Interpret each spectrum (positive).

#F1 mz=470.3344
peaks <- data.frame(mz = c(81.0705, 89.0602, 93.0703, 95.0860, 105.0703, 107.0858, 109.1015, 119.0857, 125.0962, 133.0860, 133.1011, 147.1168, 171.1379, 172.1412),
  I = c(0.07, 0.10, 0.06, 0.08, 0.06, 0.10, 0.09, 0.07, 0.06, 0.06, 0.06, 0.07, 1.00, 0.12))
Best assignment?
[M+NH4]+ of C22H44O9; best candidate, uncertain: CCCCCCCC(=O)OCCOCCOCCOCCOCCOCCOCCO. RT 4.6 min.
Peaks: 171.1379 C10H19O2+ | 147.1168 C11H15+ | 125.0962 C8H13O+ | 119.0857 C9H11+ | 109.1015 C8H13+ | 107.0858 C8H11+ | 105.0703 C8H9+ | 95.0860 C7H11+ | 93.0703 C7H9+ | 89.0602 C4H9O2+ | 81.0705 C6H9+
Structure candidates for C22H44O9 [M+NH4]+, most likely first: CCCCCCCC(=O)OCCOCCOCCOCCOCCOCCOCCO (0.57) | none of these (0.43)

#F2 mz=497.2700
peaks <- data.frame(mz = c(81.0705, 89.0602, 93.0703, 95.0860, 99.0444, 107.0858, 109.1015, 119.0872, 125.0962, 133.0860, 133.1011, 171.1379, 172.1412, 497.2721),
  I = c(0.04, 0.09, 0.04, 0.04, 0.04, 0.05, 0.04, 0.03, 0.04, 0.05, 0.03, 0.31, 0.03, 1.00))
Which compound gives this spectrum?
Small ions: 125.0962 C8H13O+, 109.1015 C8H13+, 107.0858 C8H11+, 99.0444 C5H7O2+, 95.0860 C7H11+, 93.0703 C7H9+, 89.0602 C4H9O2+, 81.0705 C6H9+. Possible markers: 89.0602 (polyethylene glycol unit). No confident formula. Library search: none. RT 4.6 min.

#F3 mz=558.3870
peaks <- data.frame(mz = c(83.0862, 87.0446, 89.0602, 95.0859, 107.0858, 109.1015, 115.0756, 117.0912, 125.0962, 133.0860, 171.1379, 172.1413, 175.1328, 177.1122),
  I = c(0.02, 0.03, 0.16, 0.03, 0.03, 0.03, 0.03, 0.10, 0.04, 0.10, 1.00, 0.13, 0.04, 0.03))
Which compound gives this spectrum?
Best ion formula, uncertain: C26H56NO11+. This scan alone may not settle the call. RT 4.6 min.
Peaks: 171.1379 C10H19O2+ | 125.0962 C8H13O+ | 117.0912 C6H13O2+ | 89.0602 C4H9O2+
Structure candidates for C26H52O11 [M+NH4]+, most likely first: CCCCCCCC(=O)OCCOCCOCCOCCOCCOCCOCCOCCOCCO (0.39) | CCCCC(CC)C(=O)OCCOCCOCCOCCOCCOCCOCCOCCOCCO (0.03) | none of these (0.58)

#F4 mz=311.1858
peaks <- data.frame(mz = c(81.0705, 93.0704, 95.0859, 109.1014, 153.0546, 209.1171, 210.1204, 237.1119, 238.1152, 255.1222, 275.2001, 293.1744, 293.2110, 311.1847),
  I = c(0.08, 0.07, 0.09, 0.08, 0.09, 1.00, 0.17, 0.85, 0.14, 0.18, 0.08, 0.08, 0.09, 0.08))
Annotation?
Likely formula C17H26O5 ([M+H]+, ion C17H27O5+). RT 4.6 min.
Peaks: 311.1847 C17H27O5+ (precursor) | 293.1744 C17H25O4+ (H2O lost) | 255.1222 C13H19O5+ (C4H8 lost) | 237.1119 C13H17O4+ (C4H10O lost) | 209.1171 C12H17O3+ (C5H10O2 lost) | 153.0546 C8H9O3+ (C9H18O2 lost) | 109.1014 C8H13+ | 95.0859 C7H11+ | 93.0704 C7H9+ | 81.0705 C6H9+

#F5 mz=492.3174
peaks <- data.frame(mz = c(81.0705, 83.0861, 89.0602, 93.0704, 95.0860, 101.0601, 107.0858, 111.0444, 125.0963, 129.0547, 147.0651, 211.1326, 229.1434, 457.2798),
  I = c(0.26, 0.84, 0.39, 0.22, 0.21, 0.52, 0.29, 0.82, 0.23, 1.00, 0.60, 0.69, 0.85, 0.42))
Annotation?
Likely formula C24H42O9 ([M+NH4]+, ion C24H46NO9+). This scan alone may not settle the call. RT 4.7 min.
Peaks: 457.2798 C24H41O8+ (H2O + NH3 lost) | 229.1434 C12H21O4+ | 211.1326 C12H19O3+ | 147.0651 C6H11O4+ | 129.0547 C6H9O3+ | 125.0963 C8H13O+ | 111.0444 C6H7O2+ | 107.0858 C8H11+ | 101.0601 C5H9O2+ | 95.0860 C7H11+ | 93.0704 C7H9+ | 89.0602 C4H9O2+ | 83.0861 C6H11+ | 81.0705 C6H9+
Structure candidates for C24H42O9 [M+NH4]+, most likely first: O=C(O)CCCCC(=O)OCCCCCCOC(=O)CCCCC(=O)OCCCCCCO (in silico) (0.12) | none of these (0.88)

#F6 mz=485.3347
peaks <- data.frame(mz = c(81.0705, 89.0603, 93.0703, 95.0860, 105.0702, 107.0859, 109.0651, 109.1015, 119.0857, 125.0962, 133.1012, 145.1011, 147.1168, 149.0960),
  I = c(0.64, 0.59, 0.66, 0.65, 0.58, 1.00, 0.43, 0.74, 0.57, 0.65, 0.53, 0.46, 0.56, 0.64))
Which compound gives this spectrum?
Small ions: 147.1168 C11H15+, 145.1011 C11H13+, 125.0962 C8H13O+, 119.0857 C9H11+, 109.1015 C8H13+, 109.0651 C7H9O+, 107.0859 C8H11+, 105.0702 C8H9+, 95.0860 C7H11+, 93.0703 C7H9+, 89.0603 C4H9O2+, 81.0705 C6H9+. Possible markers: 89.0603 (polyethylene glycol unit). Candidate ion formulas, none certain: C22H50N2O7P+ (100% of fragment height). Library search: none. RT 4.7 min.

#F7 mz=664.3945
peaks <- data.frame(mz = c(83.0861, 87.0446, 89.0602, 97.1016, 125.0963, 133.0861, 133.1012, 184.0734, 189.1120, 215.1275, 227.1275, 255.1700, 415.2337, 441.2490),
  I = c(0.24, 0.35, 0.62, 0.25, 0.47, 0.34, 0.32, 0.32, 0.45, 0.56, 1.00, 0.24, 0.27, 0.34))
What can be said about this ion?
Small ions: 125.0963 C8H13O+, 97.1016 C7H13+, 89.0602 C4H9O2+, 87.0446 C4H7O2+, 83.0861 C6H11+. Possible markers: 89.0602 (polyethylene glycol unit). No confident formula. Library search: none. RT 4.7 min.

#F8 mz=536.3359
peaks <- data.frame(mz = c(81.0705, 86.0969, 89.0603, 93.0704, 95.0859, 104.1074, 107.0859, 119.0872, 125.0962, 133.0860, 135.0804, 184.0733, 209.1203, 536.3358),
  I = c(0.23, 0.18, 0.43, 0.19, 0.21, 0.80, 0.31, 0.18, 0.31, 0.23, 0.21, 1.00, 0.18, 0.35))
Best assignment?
A weak lead: LPC 18:2;O, C26H50NO8P, [M+H]+. This scan alone may not settle the call. RT 4.8 min.
Peaks: 536.3358 C26H51NO8P+ (precursor) | 209.1203 C15H15N+• | 184.0733 C5H15NO4P+ | 135.0804 C9H11O+ | 125.0962 C8H13O+ | 107.0859 C8H11+ | 104.1074 C5H14NO+ | 95.0859 C7H11+ | 93.0704 C7H9+ | 89.0603 C4H9O2+ | 86.0969 C5H12N+ | 81.0705 C6H9+

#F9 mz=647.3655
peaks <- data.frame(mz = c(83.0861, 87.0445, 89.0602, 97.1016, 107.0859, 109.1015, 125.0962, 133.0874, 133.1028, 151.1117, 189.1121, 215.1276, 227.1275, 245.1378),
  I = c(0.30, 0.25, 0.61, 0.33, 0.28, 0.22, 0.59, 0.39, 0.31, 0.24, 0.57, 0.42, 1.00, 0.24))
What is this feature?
Best ion formula, uncertain: C32H55O13+. RT 4.8 min.
Peaks: 245.1378 C12H21O5+ | 227.1275 C12H19O4+ | 215.1276 C11H19O4+ | 189.1121 C9H17O4+ | 151.1117 C10H15O+ | 125.0962 C8H13O+ | 109.1015 C8H13+ | 107.0859 C8H11+ | 97.1016 C7H13+ | 89.0602 C4H9O2+ | 87.0445 C4H7O2+ | 83.0861 C6H11+

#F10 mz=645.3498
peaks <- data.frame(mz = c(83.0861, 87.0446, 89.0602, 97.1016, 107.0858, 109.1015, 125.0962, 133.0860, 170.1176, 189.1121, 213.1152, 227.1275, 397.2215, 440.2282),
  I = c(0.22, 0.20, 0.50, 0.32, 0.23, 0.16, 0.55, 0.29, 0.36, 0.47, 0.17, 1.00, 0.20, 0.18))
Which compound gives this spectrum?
Small ions: 125.0962 C8H13O+, 109.1015 C8H13+, 107.0858 C8H11+, 97.1016 C7H13+, 89.0602 C4H9O2+, 87.0446 C4H7O2+, 83.0861 C6H11+. Possible markers: 89.0602 (polyethylene glycol unit). No confident formula. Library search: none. RT 4.8 min.

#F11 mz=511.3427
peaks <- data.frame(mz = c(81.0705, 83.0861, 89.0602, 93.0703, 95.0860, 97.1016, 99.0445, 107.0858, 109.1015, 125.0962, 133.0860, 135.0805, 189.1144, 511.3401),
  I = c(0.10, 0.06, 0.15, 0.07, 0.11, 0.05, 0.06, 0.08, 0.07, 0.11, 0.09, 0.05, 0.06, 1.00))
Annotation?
Small ions: 135.0805 C9H11O+, 125.0962 C8H13O+, 109.1015 C8H13+, 107.0858 C8H11+, 99.0445 C5H7O2+, 97.1016 C7H13+, 95.0860 C7H11+, 93.0703 C7H9+, 89.0602 C4H9O2+, 83.0861 C6H11+, 81.0705 C6H9+. Possible markers: 89.0602 (polyethylene glycol unit). No confident formula. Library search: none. RT 4.8 min.

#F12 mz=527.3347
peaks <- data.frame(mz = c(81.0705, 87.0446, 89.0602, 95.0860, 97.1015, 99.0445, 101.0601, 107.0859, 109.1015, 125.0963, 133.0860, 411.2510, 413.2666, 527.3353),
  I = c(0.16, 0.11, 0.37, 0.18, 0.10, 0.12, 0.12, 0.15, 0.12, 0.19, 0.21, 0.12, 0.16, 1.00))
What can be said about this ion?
Best ion formula, uncertain: C30H48NaO6+. RT 4.8 min.
Peaks: 527.3353 C30H48NaO6+ (precursor) | 413.2666 C24H38NaO4+ (C6H10O2 lost) | 411.2510 C24H36NaO4+ (C6H12O2 lost) | 125.0963 C8H13O+ | 109.1015 C8H13+ | 107.0859 C8H11+ | 101.0601 C5H9O2+ | 99.0445 C5H7O2+ | 97.1015 C7H13+ | 95.0860 C7H11+ | 87.0446 C4H7O2+ | 81.0705 C6H9+

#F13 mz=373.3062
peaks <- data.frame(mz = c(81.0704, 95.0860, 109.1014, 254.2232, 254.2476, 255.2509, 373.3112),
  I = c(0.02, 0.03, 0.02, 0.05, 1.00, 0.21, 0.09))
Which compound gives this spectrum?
Tentatively CCCCCCCCCCCCCC(=O)NCCN(CCO)CC(=O)O or a related isomer (C20H40N2O4, [M+H]+). RT 4.8 min.
Peaks: 254.2476 C16H32NO+ (C4H9NO3 lost)
Structure candidates for C20H40N2O4 [M+H]+, most likely first: CCCCCCCCCCCCCC(=O)NCCN(CCO)CC(=O)O (0.51) | none of these (0.49)

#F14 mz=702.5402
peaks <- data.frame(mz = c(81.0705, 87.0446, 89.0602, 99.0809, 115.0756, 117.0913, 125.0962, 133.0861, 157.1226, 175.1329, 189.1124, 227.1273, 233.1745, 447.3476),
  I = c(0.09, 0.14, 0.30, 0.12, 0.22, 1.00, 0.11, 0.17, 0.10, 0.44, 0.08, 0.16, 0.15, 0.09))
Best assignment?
Small ions: 157.1226 C9H17O2+, 125.0962 C8H13O+, 117.0913 C6H13O2+, 115.0756 C6H11O2+, 99.0809 C6H11O+, 89.0602 C4H9O2+, 87.0446 C4H7O2+, 81.0705 C6H9+. Possible markers: 89.0602 (polyethylene glycol unit). No confident formula. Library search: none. RT 4.8 min.

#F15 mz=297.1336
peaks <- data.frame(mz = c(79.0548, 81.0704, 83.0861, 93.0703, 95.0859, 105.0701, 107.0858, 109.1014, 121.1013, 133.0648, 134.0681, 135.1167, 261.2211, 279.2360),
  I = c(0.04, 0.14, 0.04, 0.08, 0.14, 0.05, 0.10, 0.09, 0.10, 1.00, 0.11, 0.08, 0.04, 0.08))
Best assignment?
Likely formula C15H20O6 ([M+H]+, ion C15H21O6+). RT 4.8 min.
Peaks: 135.1167 C10H15+ (C5H6O6 lost) | 133.0648 C9H9O+ (C6H12O5 lost) | 121.1013 C9H13+ (C6H8O6 lost) | 109.1014 C8H13+ (C7H8O6 lost) | 107.0858 C8H11+ (C7H10O6 lost) | 105.0701 C8H9+ (C7H12O6 lost) | 95.0859 C7H11+ | 93.0703 C7H9+ | 83.0861 C6H11+ | 81.0704 C6H9+ | 79.0548 C6H7+

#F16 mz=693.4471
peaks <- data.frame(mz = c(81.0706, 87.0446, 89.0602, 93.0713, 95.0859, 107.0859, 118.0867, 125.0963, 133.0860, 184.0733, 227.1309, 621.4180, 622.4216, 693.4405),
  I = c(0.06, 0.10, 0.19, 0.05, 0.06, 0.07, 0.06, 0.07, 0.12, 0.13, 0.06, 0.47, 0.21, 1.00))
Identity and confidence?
Small ions: 125.0963 C8H13O+, 118.0867 C5H12NO2+, 107.0859 C8H11+, 95.0859 C7H11+, 89.0602 C4H9O2+, 87.0446 C4H7O2+, 81.0706 C6H9+. Possible markers: 89.0602 (polyethylene glycol unit). No confident formula. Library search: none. RT 4.8 min.

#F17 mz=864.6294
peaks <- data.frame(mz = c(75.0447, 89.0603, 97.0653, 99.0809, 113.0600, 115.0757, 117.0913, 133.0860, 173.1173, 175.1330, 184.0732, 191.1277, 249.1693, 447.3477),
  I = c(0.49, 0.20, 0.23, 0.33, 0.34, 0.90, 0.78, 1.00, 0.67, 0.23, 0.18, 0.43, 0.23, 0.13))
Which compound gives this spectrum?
Likely formula C42H86O16 ([M+NH4]+, ion C42H90NO16+). RT 4.8 min.
Peaks: 447.3477 C28H47O4+ | 249.1693 C12H25O5+ | 191.1277 C9H19O4+ | 184.0732 C9H12O4+• | 175.1330 C9H19O3+ | 173.1173 C9H17O3+ | 117.0913 C6H13O2+ | 115.0757 C6H11O2+ | 113.0600 C6H9O2+ | 99.0809 C6H11O+ | 97.0653 C6H9O+ | 89.0603 C4H9O2+ | 75.0447 C3H7O2+

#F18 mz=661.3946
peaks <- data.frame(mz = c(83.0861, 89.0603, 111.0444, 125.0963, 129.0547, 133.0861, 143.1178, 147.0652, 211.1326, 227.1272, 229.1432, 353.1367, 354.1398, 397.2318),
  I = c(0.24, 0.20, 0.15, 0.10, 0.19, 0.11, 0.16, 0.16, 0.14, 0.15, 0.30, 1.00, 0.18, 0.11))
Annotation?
Small ions: 129.0547 C6H9O3+, 125.0963 C8H13O+, 111.0444 C6H7O2+, 89.0603 C4H9O2+, 83.0861 C6H11+. Possible markers: 89.0603 (polyethylene glycol unit). No confident formula. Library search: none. RT 4.8 min.

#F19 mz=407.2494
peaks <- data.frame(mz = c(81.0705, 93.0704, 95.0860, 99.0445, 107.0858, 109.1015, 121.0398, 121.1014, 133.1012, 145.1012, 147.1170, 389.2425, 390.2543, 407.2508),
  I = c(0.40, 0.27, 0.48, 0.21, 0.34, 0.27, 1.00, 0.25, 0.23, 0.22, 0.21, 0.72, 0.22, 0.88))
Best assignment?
Small ions: 147.1170 C11H15+, 145.1012 C11H13+, 121.1014 C9H13+, 109.1015 C8H13+, 107.0858 C8H11+, 99.0445 C5H7O2+, 95.0860 C7H11+, 93.0704 C7H9+, 81.0705 C6H9+. No confident formula. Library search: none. RT 4.8 min.

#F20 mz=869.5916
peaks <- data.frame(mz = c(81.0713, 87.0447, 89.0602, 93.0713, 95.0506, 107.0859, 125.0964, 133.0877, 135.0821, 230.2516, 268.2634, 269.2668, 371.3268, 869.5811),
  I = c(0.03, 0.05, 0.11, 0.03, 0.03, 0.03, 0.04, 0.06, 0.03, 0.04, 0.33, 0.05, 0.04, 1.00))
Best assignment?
Small ions: 125.0964 C8H13O+, 107.0859 C8H11+, 89.0602 C4H9O2+, 87.0447 C4H7O2+. Possible markers: 89.0602 (polyethylene glycol unit). No confident formula. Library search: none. RT 4.9 min.

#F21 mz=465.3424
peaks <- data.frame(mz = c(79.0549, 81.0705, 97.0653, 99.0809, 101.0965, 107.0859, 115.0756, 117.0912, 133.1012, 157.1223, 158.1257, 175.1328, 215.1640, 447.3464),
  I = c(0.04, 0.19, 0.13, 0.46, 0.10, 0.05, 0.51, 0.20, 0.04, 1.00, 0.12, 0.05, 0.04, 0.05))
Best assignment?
Likely formula C24H48O8 ([M+H]+, ion C24H49O8+). RT 4.9 min.
Peaks: 175.1328 C9H19O3+ | 157.1223 C9H17O2+ | 117.0912 C6H13O2+ | 115.0756 C6H11O2+ | 107.0859 C8H11+ | 101.0965 C6H13O+ | 99.0809 C6H11O+ | 97.0653 C6H9O+ | 81.0705 C6H9+ | 79.0549 C6H7+
Structure candidates for C24H48O8 [M+H]+, most likely first: C=CCOCC(C)OCC(C)OCC(C)OCC(C)OCC(C)OCC(C)OCC(C)O (in silico) (0.16) | CCC(C)(C)C(=O)OCC(C)OCC(C)OCC(C)OCC(C)OCC(C)OCC(C)O (0.03) | none of these (0.81)

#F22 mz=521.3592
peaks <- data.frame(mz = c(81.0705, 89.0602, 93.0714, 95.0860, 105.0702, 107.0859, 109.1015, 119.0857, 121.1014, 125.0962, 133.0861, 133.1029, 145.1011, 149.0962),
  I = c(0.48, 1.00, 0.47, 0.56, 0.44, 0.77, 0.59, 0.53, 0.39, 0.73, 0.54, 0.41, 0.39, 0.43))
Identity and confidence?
Small ions: 149.0962 C10H13O+, 145.1011 C11H13+, 125.0962 C8H13O+, 121.1014 C9H13+, 119.0857 C9H11+, 109.1015 C8H13+, 107.0859 C8H11+, 105.0702 C8H9+, 95.0860 C7H11+, 89.0602 C4H9O2+, 81.0705 C6H9+. Possible markers: 89.0602 (polyethylene glycol unit). Candidate ion formulas, none certain: C29H49N2O6+ (90% of fragment height). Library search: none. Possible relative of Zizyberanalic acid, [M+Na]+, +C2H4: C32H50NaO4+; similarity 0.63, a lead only. RT 5.0 min.

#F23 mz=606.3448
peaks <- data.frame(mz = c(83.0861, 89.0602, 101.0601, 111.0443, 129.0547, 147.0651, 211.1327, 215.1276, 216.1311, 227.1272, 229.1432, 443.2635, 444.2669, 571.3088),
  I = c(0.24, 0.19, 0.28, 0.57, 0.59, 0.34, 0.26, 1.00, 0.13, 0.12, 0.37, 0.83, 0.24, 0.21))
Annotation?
Neutral losses: H2O + NH3 to 571.3088. Small ions: 129.0547 C6H9O3+, 111.0443 C6H7O2+, 101.0601 C5H9O2+, 89.0602 C4H9O2+, 83.0861 C6H11+. Possible markers: 89.0602 (polyethylene glycol unit). No confident formula. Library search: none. RT 5.0 min.

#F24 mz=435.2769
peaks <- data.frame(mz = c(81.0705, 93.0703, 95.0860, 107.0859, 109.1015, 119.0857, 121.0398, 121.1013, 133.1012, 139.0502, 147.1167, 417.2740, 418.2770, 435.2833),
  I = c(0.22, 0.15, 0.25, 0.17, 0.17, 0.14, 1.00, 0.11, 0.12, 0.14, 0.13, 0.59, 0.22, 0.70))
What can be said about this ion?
Small ions: 147.1167 C11H15+, 139.0502 C6H7N2O2+, 121.1013 C9H13+, 119.0857 C9H11+, 109.1015 C8H13+, 107.0859 C8H11+, 95.0860 C7H11+, 93.0703 C7H9+, 81.0705 C6H9+. No confident formula. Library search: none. RT 5.0 min.

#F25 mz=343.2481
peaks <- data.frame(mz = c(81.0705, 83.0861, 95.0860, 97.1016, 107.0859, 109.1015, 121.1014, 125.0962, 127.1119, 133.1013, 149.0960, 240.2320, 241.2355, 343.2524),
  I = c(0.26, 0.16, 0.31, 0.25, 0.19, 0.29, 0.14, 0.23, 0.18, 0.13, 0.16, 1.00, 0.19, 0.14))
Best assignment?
The ion is C19H35O5+. This scan alone may not settle the call. RT 5.0 min.
Peaks: 343.2524 C19H35O5+ (precursor) | 149.0960 C10H13O+ (C9H22O4 lost) | 127.1119 C8H15O+ | 125.0962 C8H13O+ | 121.1014 C9H13+ | 109.1015 C8H13+ | 107.0859 C8H11+ | 97.1016 C7H13+ | 95.0860 C7H11+ | 83.0861 C6H11+ | 81.0705 C6H9+

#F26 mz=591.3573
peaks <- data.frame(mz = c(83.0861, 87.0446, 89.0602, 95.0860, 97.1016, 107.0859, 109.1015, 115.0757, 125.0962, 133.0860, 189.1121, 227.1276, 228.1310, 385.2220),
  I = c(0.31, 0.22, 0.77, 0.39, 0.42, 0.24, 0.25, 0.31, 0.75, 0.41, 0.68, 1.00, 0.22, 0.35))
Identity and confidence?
Small ions: 125.0962 C8H13O+, 115.0757 C6H11O2+, 109.1015 C8H13+, 107.0859 C8H11+, 97.1016 C7H13+, 95.0860 C7H11+, 89.0602 C4H9O2+, 87.0446 C4H7O2+, 83.0861 C6H11+. Possible markers: 89.0602 (polyethylene glycol unit). No confident formula. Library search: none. RT 5.0 min.

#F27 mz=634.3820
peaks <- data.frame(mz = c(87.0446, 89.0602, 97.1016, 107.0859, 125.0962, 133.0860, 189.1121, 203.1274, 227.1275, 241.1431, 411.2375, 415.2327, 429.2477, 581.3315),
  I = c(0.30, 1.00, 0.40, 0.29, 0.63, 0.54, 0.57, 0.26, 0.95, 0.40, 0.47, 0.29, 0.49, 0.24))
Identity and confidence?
Best ion formula, uncertain: C31H56NO12+. RT 5.0 min.
Peaks: 581.3315 C31H49O10+ (2 H2O + NH3 lost) | 429.2477 C22H37O8+ | 415.2327 C21H35O8+ | 411.2375 C22H35O7+ | 241.1431 C13H21O4+ | 227.1275 C12H19O4+ | 203.1274 C10H19O4+ | 189.1121 C9H17O4+ | 125.0962 C8H13O+ | 107.0859 C8H11+ | 97.1016 C7H13+ | 89.0602 C4H9O2+ | 87.0446 C4H7O2+

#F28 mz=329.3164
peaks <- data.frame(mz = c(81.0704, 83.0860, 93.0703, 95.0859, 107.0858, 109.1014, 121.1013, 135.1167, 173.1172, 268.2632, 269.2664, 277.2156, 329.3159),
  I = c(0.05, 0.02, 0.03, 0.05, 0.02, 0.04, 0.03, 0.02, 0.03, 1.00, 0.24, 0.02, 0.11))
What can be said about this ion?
[M+H]+ of C19H40N2O2; probably N,N-dimethyl-3-(tetradecanoylamino)propan-1-amine oxide, CCCCCCCCCCCCCC(=O)NCCC[N+](C)(C)[O-] or a near isomer. Class: Fatty Acyls. RT 5.0 min.
Peaks: 329.3159 C19H41N2O2+ (precursor) | 268.2632 C17H34NO+ (C2H7NO lost) | 109.1014 C8H13+ | 95.0859 C7H11+ | 81.0704 C6H9+
Structure candidates for C19H40N2O2 [M+H]+, most likely first: N,N-dimethyl-3-(tetradecanoylamino)propan-1-amine oxide, CCCCCCCCCCCCCC(=O)NCCC[N+](C)(C)[O-] (0.71) | none of these (0.29)

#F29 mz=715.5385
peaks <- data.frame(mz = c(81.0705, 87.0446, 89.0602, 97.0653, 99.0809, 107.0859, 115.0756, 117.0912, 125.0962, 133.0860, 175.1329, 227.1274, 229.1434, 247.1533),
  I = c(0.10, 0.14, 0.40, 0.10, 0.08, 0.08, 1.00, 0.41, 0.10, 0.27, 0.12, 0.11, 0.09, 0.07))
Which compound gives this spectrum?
Small ions: 125.0962 C8H13O+, 117.0912 C6H13O2+, 115.0756 C6H11O2+, 107.0859 C8H11+, 99.0809 C6H11O+, 97.0653 C6H9O+, 89.0602 C4H9O2+, 87.0446 C4H7O2+, 81.0705 C6H9+. Possible markers: 89.0602 (polyethylene glycol unit). No confident formula. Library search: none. RT 5.1 min.

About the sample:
Source given for the study: environmental samples
Mass spectrometer: Q Exactive
Preparation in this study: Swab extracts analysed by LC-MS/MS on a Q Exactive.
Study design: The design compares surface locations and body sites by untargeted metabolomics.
Area: passenger
Material: car surface swab
Dataset: MS Human habitat Group 3
Tags: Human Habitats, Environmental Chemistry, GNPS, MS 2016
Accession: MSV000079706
